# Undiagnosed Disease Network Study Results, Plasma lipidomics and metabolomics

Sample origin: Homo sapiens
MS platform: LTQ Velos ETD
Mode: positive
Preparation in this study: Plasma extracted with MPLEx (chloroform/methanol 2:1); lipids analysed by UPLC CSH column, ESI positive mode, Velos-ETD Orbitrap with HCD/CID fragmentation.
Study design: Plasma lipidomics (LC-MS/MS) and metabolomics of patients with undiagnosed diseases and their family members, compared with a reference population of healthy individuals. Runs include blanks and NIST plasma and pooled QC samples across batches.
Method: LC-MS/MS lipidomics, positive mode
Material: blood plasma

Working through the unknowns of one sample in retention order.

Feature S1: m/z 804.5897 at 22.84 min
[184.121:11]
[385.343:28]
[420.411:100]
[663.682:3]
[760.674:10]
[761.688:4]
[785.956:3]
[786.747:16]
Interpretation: Ion formula C47H83NO7P+; adduct and structure open. A better scan would help confirm this. Much of the strong signal is not assigned to this ion.

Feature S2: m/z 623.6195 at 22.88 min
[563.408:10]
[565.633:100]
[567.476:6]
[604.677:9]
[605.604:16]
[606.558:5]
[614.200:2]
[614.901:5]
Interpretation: Reads as inorganic or metal-containing ion. A better scan would help confirm this.

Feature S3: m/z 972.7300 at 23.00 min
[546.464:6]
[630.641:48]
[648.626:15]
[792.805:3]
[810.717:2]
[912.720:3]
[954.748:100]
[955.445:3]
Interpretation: Precursor loses C12H20O10 to 648.626. Ion formula C54H102NO13+; adduct and structure open. A better scan would help confirm this. Much of the strong signal is not assigned to this ion.

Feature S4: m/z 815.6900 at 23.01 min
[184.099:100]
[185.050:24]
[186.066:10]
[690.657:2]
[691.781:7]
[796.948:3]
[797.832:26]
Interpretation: Best ion formula, uncertain: C47H94N2O6P+. What was isolated is the M+2 isotope of that ion.

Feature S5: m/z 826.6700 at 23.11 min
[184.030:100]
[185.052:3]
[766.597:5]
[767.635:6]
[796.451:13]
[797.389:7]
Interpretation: Best ion formula, uncertain: C48H93NO7P+. A better scan would help confirm this.

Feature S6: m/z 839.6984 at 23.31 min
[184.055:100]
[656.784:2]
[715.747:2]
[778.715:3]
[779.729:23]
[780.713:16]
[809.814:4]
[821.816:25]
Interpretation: Best ion formula, uncertain: C49H96N2O6P+. A better scan would help confirm this. Much of the strong signal is not assigned to this ion.

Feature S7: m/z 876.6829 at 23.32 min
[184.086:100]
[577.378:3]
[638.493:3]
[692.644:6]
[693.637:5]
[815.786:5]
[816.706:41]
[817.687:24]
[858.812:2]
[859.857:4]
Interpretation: Best ion formula, uncertain: C52H95NO7P+. A better scan would help confirm this.

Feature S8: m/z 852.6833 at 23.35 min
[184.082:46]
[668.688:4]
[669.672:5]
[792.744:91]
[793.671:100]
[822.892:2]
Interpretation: Best ion formula, uncertain: C50H95NO7P+. A better scan would help confirm this.

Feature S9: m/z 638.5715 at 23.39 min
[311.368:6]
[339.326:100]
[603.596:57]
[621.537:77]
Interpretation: Best ion formula, uncertain: C39H76NO5+.

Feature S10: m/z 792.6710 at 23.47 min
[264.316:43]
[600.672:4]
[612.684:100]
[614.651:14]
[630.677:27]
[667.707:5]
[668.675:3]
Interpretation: Ion formula C48H90NO7+; adduct and structure open. A better scan would help confirm this. Much of the strong signal is not assigned to this ion.

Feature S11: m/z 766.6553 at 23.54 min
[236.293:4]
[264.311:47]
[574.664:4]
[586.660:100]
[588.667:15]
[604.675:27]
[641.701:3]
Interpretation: Ion formula C46H88NO7+; adduct and structure open. A better scan would help confirm this.

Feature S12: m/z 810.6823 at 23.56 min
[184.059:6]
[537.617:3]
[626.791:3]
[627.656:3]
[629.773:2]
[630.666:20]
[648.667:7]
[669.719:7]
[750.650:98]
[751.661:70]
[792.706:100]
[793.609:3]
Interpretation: Best ion formula, uncertain: C48H92NO8+. A better scan would help confirm this. Much of the strong signal is not assigned to this ion.

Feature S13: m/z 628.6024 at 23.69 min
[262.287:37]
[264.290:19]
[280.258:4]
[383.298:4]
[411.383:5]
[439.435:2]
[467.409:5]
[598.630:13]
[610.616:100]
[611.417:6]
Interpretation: Ion formula C42H78NO2+; adduct and structure open. A better scan would help confirm this. Much of the strong signal is not assigned to this ion.

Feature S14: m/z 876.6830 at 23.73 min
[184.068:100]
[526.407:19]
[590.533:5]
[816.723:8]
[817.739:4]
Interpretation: Best ion formula, uncertain: C52H95NO7P+. A better scan would help confirm this. Much of the strong signal is not assigned to this ion.

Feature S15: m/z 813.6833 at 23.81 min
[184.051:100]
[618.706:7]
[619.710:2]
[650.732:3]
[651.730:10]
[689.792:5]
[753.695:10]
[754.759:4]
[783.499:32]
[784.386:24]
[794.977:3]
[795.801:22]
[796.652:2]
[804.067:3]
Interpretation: Likely the lipid SM 42:2;O2 (C47H93N2O6P, [M+H]+). A better scan would help confirm this.

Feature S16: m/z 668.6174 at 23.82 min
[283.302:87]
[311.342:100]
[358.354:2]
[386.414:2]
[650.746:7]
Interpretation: Best ion formula, uncertain: C41H82NO5+. A better scan would help confirm this.
